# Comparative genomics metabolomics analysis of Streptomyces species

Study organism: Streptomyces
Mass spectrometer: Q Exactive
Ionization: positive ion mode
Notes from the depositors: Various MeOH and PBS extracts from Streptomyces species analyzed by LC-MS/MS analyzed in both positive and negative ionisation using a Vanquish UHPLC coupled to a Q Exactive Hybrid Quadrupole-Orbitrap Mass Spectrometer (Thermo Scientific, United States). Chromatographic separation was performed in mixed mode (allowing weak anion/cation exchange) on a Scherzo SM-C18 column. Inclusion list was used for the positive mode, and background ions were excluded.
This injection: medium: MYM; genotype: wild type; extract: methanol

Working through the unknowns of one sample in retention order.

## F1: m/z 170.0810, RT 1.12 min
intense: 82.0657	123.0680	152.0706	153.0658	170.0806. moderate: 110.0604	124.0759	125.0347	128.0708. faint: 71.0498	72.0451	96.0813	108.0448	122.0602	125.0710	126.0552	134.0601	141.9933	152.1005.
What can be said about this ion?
Likely formula C8H11NO3 ([M+H]+, ion C8H12NO3+).
Annotated peaks: m/z 170.0806 C8H12NO3+ precursor | m/z 152.0706 C8H10NO2+ (H2O lost) | m/z 134.0601 C8H8NO+ (2 H2O lost) | m/z 128.0708 C6H10NO2+ (C2H2O lost) | m/z 126.0552 C6H8NO2+ (C2H4O lost) | m/z 124.0759 C7H10NO+ (CH2O2 lost) | m/z 123.0680 C7H9NO+• | m/z 122.0602 C7H8NO+ (CH4O2 lost) | m/z 110.0604 C6H8NO+ (C2H4O2 lost) | m/z 108.0448 C6H6NO+ (C2H6O2 lost) | m/z 96.0813 C6H10N+ (C2H2O3 lost) | m/z 82.0657 C5H8N+ (C3H4O3 lost) | m/z 72.0451 C3H6NO+ (C5H6O2 lost) | m/z 71.0498 C4H7O+ (C4H5NO2 lost)

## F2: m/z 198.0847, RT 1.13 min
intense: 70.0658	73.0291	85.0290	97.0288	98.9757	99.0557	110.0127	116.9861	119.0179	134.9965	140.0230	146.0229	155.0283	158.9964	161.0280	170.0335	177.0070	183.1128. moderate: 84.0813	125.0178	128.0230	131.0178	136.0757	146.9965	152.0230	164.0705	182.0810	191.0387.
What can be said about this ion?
Composition C6H13N3NaO3+; not identified further. Another ion of the same compound would help confirm this. Some main peaks are unassigned, so the spectrum may be mixed.

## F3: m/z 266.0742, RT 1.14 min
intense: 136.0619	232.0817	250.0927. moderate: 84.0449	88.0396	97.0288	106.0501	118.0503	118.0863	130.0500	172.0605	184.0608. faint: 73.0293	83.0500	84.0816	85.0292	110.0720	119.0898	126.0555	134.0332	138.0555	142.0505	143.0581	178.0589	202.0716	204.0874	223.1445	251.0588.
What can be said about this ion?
Low-mass fragments fit 142.0505 C6H8NO3+, 138.0555 C7H8NO2+, 136.0619 C5H6N5+, 130.0500 C5H8NO3+, 126.0555 C6H8NO2+, 118.0863 C5H12NO2+, 118.0503 C4H8NO3+, 106.0501 C3H8NO3+, 97.0288 C5H5O2+, 88.0396 C3H6NO2+, 84.0449 C4H6NO+. Possible markers: 136.0619 (protonated adenine).

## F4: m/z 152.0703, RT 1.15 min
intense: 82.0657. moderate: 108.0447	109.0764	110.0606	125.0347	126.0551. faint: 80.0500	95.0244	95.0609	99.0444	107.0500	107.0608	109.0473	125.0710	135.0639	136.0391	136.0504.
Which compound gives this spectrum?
Best ion formula, uncertain: C8H10NO2+.
Annotated peaks: m/z 136.0391 C7H6NO2+ (CH4 lost) | m/z 126.0551 C6H8NO2+ (C2H2 lost) | m/z 110.0606 C6H8NO+ (C2H2O lost) | m/z 108.0447 C6H6NO+ (C2H4O lost) | m/z 99.0444 C5H7O2+ (C3H3N lost) | m/z 82.0657 C5H8N+ (C3H2O2 lost)

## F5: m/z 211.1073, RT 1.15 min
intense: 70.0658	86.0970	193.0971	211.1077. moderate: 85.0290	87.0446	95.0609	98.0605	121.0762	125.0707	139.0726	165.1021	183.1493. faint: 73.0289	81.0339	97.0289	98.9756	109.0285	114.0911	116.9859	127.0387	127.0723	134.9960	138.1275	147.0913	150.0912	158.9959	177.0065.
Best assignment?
Likely formula C10H14N2O3 ([M+H]+, ion C10H15N2O3+). Class: Carboxylic acids and derivatives. This scan alone may not settle the call.
Candidates for C10H14N2O3 [M+H]+, with the chance of each: 28% Cyclic-Pro-hyp, O=C1C2CC(O)CN2C(=O)C2CCCN12 | 72% none of these
Annotated peaks: m/z 211.1077 C10H15N2O3+ precursor | m/z 193.0971 C10H13N2O2+ (H2O lost) | m/z 165.1021 C9H13N2O+ (CH2O2 lost) | m/z 150.0912 C9H12NO+ (CH3NO2 lost) | m/z 147.0913 C9H11N2+ (CH2O2 + H2O lost) | m/z 127.0387 C6H7O3+ (C4H8N2 lost) | m/z 125.0707 C6H9N2O+ (C4H6O2 lost) | m/z 121.0762 C7H9N2+ (C3H6O3 lost) | m/z 114.0911 C6H12NO+ (C4H3NO2 lost) | m/z 109.0285 C6H5O2+ | m/z 98.0605 C5H8NO+ | m/z 97.0289 C5H5O2+ | m/z 95.0609 C5H7N2+ | m/z 87.0446 C4H7O2+ | m/z 86.0970 C5H12N+ | m/z 85.0290 C4H5O2+ | m/z 81.0339 C5H5O+ | m/z 73.0289 C3H5O2+ | m/z 70.0658 C4H8N+

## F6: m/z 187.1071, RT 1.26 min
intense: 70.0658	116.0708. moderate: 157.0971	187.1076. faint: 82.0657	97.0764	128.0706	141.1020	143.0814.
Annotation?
Likely Alanyl-proline, CC(N)C(=O)N1CCCC1C(=O)O or a close isomer (C8H14N2O3, [M+H]+). Class: Carboxylic acids and derivatives.
Candidates for C8H14N2O3 [M+H]+, with the chance of each: 72% Alanyl-proline, CC(N)C(=O)N1CCCC1C(=O)O | 28% none of these
Annotated peaks: m/z 187.1076 C8H15N2O3+ precursor | m/z 157.0971 C7H13N2O2+ (CH2O lost) | m/z 143.0814 C6H11N2O2+ (C2H4O lost) | m/z 128.0706 C6H10NO2+ (C2H5NO lost) | m/z 116.0708 C5H10NO2+ (C3H5NO lost) | m/z 97.0764 C5H9N2+ (C3H6O3 lost) | m/z 70.0658 C4H8N+

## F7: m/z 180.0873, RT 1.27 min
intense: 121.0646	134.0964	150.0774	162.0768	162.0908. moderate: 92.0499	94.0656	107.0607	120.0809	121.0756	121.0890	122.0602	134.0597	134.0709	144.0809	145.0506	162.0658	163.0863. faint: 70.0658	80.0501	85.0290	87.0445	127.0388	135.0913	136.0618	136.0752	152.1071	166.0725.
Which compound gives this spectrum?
Precursor loses H2O to 162.0768, CH2O to 150.0774, H2O + NH3 to 145.0506. Low-mass fragments fit 166.0725 C6H8N5O+, 162.0768 C6H12NO4+, 150.0774 C6H8N5+, 136.0618 C5H6N5+, 134.0964 C9H12N+, 121.0646 C8H9O+, 107.0607 C6H7N2+, 87.0445 C4H7O2+, 70.0658 C4H8N+.

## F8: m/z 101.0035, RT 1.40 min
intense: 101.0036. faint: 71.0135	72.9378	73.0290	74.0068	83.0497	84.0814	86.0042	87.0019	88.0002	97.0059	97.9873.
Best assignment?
No annotation.

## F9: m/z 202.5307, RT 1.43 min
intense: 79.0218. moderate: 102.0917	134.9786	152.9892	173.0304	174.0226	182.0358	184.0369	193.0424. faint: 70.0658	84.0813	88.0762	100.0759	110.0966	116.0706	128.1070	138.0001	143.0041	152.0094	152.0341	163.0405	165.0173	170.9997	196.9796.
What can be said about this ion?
No annotation.

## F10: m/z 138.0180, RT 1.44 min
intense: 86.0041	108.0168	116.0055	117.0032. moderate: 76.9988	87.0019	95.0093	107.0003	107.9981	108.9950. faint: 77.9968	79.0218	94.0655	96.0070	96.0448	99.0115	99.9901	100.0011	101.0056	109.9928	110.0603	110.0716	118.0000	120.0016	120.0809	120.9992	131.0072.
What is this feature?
No confident match or formula.

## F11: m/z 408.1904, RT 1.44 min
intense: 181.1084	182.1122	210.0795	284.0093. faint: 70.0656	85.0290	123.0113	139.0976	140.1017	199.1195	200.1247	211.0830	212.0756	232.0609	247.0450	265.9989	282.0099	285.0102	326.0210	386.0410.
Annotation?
Low-mass fragments fit 139.0976 C6H11N4+, 70.0656 C4H8N+.

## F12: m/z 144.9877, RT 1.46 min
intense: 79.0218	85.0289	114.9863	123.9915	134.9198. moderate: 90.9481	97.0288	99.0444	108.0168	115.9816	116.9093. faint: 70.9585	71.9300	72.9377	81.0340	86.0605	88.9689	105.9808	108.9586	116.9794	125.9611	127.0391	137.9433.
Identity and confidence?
Unknown.

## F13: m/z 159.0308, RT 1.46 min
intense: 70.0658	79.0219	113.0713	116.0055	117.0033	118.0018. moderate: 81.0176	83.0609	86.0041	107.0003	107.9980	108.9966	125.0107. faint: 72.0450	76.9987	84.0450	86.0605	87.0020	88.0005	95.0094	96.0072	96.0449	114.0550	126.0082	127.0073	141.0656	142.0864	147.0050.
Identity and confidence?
Low-mass fragments fit 96.0449 C5H6NO+, 83.0609 C4H7N2+.

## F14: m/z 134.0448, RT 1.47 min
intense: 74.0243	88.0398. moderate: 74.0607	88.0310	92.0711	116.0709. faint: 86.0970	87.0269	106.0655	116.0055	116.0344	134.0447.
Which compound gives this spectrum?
Tentatively Aspartic acid, NC(CC(=O)O)C(=O)O (C4H7NO4, [M+H]+). This spectrum alone may not be enough to confirm it.
Candidates for C4H7NO4 [M+H]+, with the chance of each: 67% Aspartic acid, NC(CC(=O)O)C(=O)O | 33% none of these
Annotated peaks: m/z 134.0447 C4H8NO4+ precursor | m/z 116.0344 C4H6NO3+ (H2O lost) | m/z 88.0398 C3H6NO2+ (CH2O2 lost) | m/z 74.0243 C2H4NO2+ (C2H4O2 lost)

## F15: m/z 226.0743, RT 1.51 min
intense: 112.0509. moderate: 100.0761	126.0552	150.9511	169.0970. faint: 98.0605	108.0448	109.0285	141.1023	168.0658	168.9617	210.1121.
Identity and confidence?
Composition C7H16NO5S+; not identified further. This scan alone may not settle the call.

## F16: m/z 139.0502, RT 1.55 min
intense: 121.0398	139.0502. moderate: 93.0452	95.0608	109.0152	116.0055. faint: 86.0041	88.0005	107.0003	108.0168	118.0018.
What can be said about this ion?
Tentatively Urocanic acid, O=C(O)C=Cc1cnc[nH]1 (C6H6N2O2, [M+H]+).
Candidates for C6H6N2O2 [M+H]+, with the chance of each: 67% Urocanic acid, O=C(O)C=Cc1cnc[nH]1 | 13% 2-(1H-pyrimidin-6-ylidene)acetic acid, O=C(O)C=C1C=CN=CN1 | 3% OC(O)=CC=C1N=CC=N1 (in silico) | 17% none of these
Annotated peaks: m/z 139.0502 C6H7N2O2+ precursor | m/z 121.0398 C6H5N2O+ (H2O lost) | m/z 109.0152 C5H3NO2+• | m/z 95.0608 C5H7N2+ (CO2 lost) | m/z 93.0452 C5H5N2+ (CH2O2 lost)

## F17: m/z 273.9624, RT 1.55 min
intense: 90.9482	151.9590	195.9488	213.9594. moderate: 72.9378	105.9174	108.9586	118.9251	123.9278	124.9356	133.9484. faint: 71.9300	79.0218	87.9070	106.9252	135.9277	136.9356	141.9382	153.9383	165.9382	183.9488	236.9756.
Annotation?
Likely inorganic or metal-containing ion.

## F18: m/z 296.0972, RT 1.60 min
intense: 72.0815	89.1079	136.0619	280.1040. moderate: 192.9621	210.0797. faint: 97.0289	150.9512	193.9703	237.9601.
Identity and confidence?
Best ion formula, uncertain: C10H18NO9+. Another ion of the same compound would help confirm this.

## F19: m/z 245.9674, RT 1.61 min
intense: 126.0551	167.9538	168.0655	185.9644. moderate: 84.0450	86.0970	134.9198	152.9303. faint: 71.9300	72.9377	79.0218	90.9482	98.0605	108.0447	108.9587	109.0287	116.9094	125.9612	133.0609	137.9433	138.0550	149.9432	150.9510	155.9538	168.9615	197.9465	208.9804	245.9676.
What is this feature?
Likely inorganic or metal-containing ion.
